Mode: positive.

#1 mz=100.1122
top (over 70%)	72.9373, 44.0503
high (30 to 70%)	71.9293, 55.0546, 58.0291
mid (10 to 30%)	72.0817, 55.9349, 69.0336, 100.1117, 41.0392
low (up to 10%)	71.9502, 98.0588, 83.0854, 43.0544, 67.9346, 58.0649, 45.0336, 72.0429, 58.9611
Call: C6H14N+; most likely C6H13N as [M+H]+. No structure assigned. Much of the strong signal is not assigned to this ion. Elutes at 34.9 min.

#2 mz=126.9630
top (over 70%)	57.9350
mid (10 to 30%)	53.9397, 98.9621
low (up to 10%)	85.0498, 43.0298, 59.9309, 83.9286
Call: Reads as inorganic or metal-containing ion. Estimated probability 0.80. Elutes at 35.0 min.

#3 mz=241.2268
top (over 70%)	73.0393 [C2H5N2O+]
high (30 to 70%)	69.0707 [C5H9+], 61.0406, 57.0697 [C4H9+]
mid (10 to 30%)	58.0718, 70.9583, 198.2202 [C13H28N+ (HNCO lost)], 195.8757, 111.0910 [C6H11N2+], 43.0179 [C2H3O+], 85.0996, 81.0696 [C6H9+], 98.0966 [C6H12N+]
low (up to 10%)	123.0778, 83.0874, 223.9920, 149.1287, 125.9840, 185.1141, 101.0565, 135.1170, 109.0348, 213.0376, 71.0830
Call: C14H29N2O+; most likely C14H28N2O as [M+H]+. No structure assigned. Estimated probability 0.74. Elutes at 34.8 min.

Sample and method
Organism: Homo sapiens
Acquired on: 6545 Q-TOF LC/MS
Project: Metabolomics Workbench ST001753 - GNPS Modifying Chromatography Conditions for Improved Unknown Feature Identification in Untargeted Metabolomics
Keywords: GNPS
